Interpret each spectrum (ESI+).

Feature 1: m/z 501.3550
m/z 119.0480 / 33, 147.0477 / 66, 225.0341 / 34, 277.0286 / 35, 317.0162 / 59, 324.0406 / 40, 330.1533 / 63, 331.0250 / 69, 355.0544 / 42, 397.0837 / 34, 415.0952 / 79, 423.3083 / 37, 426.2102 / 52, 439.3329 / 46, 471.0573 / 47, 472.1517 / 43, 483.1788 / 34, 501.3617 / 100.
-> Losses from the precursor: C6H6 to 423.3083. Retention 3.4 min.

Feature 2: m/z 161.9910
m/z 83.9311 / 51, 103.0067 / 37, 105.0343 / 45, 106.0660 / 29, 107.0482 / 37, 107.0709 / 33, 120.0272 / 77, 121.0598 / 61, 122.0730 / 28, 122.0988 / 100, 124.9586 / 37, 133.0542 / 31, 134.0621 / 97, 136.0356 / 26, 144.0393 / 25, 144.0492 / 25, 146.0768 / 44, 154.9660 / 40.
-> No confident match or formula. Retention 3.0 min.

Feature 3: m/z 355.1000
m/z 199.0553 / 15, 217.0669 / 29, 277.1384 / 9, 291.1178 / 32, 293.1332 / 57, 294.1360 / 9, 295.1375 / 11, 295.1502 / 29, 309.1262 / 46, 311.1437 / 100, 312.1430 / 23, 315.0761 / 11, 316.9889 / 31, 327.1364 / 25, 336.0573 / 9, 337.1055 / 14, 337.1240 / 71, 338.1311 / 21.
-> Likely metal adduct ion. Confidence 0.51. Retention 3.4 min.

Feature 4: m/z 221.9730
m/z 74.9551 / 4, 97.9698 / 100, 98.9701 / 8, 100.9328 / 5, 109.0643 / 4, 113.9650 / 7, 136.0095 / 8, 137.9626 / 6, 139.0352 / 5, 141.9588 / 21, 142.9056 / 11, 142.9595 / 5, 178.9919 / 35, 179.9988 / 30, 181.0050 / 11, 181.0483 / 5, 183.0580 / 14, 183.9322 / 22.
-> Likely inorganic or metal-containing ion. Confidence 0.80. Retention 3.5 min.

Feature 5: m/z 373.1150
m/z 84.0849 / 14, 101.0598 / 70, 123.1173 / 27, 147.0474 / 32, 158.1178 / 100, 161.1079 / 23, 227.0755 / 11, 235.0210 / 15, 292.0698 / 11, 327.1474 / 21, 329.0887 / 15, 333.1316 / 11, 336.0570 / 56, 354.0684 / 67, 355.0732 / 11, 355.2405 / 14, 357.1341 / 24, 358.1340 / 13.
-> By mass alone: 161.1079 C10H13N2+, 158.1178 C8H16NO2+, 123.1173 C9H15+, 101.0598 C5H9O2+. Retention 3.4 min.

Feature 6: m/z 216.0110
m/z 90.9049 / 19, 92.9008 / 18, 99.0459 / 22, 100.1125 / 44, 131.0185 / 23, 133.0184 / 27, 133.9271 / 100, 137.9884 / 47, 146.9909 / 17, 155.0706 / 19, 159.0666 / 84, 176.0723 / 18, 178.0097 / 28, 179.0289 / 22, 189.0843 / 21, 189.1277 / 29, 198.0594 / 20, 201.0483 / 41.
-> Unassigned. Retention 3.1 min.

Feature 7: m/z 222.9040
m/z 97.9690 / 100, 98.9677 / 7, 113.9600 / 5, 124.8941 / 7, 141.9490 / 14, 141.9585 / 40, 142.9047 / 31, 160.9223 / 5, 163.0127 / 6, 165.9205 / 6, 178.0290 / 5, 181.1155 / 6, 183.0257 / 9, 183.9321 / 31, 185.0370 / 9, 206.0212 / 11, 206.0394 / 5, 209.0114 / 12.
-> Likely inorganic or metal-containing ion. Confidence 0.80. Retention 3.4 min.

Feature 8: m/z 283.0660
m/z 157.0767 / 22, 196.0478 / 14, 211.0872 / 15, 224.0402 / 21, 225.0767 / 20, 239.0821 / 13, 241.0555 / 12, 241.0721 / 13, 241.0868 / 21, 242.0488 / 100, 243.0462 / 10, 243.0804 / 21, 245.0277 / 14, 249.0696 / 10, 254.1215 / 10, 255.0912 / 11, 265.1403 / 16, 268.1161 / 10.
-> Losses from the precursor: C2H2O to 241.0555. By mass alone: 157.0767 C10H9N2+. Retention 3.2 min.

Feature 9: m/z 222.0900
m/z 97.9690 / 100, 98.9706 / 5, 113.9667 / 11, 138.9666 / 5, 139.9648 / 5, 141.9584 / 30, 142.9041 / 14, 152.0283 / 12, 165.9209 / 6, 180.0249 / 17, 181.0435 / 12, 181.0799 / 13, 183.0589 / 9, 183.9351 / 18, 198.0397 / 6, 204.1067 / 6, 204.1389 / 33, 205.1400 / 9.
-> Reads as iron adduct ion (FeC6H20N3O2+). Confidence 0.52. Retention 3.1 min.

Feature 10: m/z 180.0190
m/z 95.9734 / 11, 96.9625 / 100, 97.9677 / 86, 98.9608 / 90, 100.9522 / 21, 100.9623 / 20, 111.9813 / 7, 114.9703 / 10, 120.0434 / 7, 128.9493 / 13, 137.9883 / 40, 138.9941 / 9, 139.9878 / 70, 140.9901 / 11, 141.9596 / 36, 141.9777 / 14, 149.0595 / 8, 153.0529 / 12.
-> Likely inorganic or metal-containing ion. Confidence 0.65. Retention 3.2 min.

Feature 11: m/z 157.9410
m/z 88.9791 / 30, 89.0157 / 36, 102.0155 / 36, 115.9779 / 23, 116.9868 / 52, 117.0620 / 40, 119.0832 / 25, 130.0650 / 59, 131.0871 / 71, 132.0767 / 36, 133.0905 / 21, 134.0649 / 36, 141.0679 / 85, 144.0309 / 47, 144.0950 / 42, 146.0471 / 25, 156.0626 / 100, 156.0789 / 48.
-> No annotation. Retention 3.2 min.

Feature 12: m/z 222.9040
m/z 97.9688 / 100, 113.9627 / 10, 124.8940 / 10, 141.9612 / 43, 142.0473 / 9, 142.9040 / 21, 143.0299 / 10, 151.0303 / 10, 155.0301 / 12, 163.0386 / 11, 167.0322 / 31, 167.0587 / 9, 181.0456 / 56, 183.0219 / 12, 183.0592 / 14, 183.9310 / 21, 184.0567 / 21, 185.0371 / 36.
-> Likely inorganic or metal-containing ion. A better scan would help confirm this. Confidence 0.78. Retention 3.4 min.

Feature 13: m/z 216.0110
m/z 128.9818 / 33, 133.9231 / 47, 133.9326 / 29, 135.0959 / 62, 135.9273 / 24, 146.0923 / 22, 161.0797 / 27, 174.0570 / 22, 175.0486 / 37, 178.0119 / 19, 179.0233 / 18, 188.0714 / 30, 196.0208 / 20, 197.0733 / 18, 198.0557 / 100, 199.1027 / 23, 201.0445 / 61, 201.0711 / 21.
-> Not annotated. Retention 3.1 min.

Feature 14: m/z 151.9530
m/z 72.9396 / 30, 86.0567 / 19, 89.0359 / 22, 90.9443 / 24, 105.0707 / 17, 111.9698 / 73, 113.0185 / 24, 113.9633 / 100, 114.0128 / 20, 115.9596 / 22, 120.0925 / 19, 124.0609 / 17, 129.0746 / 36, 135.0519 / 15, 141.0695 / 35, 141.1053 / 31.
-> No annotation. Retention 3.5 min.

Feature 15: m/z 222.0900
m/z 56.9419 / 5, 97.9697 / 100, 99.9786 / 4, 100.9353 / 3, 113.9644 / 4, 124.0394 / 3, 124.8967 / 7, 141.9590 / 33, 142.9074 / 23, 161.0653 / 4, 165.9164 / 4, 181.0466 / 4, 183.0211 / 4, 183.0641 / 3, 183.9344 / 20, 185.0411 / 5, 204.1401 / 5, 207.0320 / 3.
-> Reads as iron adduct ion (FeC6H20N3O2+). Confidence 0.52. Retention 3.1 min.

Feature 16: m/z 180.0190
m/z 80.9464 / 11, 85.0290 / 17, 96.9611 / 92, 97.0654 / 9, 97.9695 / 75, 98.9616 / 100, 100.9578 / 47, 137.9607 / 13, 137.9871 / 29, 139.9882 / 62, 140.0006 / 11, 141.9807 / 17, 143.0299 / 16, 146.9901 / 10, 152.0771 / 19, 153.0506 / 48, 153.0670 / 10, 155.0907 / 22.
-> Likely inorganic or metal-containing ion. A better scan would help confirm this. Confidence 0.78. Retention 3.1 min.

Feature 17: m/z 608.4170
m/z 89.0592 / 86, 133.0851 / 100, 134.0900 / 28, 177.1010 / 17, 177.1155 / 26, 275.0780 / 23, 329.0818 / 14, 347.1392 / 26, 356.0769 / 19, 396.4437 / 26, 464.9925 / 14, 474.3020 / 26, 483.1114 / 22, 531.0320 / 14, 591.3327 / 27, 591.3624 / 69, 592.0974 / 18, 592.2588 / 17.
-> Best ion formula, uncertain: C34H58NO8+. Much of the strong signal is not assigned to this ion. Retention 3.3 min.

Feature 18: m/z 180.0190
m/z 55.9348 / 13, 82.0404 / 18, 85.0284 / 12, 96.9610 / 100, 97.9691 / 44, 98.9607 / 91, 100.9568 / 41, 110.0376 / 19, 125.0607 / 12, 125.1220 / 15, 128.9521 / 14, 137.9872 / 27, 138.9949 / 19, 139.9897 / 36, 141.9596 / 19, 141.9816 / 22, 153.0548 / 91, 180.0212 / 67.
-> Likely inorganic or metal-containing ion. Confidence 0.80. Retention 3.2 min.

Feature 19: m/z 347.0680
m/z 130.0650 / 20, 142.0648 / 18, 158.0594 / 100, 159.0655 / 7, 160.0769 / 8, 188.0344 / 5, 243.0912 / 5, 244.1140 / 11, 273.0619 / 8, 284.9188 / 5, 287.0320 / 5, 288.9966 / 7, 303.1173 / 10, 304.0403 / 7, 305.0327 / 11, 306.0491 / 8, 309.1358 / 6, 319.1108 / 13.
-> By mass alone: 142.0648 C10H8N+, 130.0650 C9H8N+. Retention 3.1 min.

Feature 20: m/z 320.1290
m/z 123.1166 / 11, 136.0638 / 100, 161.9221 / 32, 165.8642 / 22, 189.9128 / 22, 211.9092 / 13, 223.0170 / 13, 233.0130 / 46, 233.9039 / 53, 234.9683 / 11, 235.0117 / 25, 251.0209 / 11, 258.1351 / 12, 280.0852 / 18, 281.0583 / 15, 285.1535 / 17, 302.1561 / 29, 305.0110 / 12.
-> By mass alone: 123.1166 C9H15+. Retention 3.0 min.

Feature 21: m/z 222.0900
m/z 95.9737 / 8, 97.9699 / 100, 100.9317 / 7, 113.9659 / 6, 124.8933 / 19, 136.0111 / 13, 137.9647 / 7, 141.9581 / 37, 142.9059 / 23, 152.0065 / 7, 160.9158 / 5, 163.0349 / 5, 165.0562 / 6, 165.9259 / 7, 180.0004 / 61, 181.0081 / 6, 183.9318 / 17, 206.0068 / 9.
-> Reads as iron adduct ion (FeC6H20N3O2+). Confidence 0.52. Retention 3.1 min.

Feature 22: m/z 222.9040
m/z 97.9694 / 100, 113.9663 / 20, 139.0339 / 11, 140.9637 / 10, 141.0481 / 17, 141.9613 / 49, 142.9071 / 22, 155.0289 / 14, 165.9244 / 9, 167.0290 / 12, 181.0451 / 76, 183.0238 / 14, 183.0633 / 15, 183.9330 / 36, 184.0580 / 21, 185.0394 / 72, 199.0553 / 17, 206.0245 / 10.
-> Likely inorganic or metal-containing ion. A better scan would help confirm this. Confidence 0.78. Retention 3.4 min.

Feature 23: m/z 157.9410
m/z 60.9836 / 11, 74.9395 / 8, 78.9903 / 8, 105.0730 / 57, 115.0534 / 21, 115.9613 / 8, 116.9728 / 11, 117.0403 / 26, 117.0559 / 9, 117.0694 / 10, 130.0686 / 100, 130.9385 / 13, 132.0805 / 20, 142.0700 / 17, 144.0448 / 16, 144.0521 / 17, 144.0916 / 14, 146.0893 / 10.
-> Not annotated. Retention 3.2 min.

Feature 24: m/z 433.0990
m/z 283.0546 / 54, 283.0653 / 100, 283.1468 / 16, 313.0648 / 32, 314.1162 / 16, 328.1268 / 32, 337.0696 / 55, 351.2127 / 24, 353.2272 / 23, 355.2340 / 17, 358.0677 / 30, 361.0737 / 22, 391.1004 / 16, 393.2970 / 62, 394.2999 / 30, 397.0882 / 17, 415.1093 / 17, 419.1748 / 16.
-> Losses from the precursor: C2H5NO2 to 358.0677. Retention 3.3 min.

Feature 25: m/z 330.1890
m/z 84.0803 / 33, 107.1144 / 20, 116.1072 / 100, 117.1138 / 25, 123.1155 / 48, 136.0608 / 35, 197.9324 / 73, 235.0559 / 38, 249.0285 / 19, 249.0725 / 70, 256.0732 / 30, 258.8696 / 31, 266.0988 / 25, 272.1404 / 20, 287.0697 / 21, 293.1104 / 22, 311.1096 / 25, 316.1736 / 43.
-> By mass alone: 117.1138 C4H13N4+, 116.1072 C6H14NO+, 84.0803 C5H10N+. Retention 3.2 min.

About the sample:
Sample origin: Lecanicillium psalliotae
MS platform: Xevo TQ MS
Sample: medium: brown rice; strain: H35
Study: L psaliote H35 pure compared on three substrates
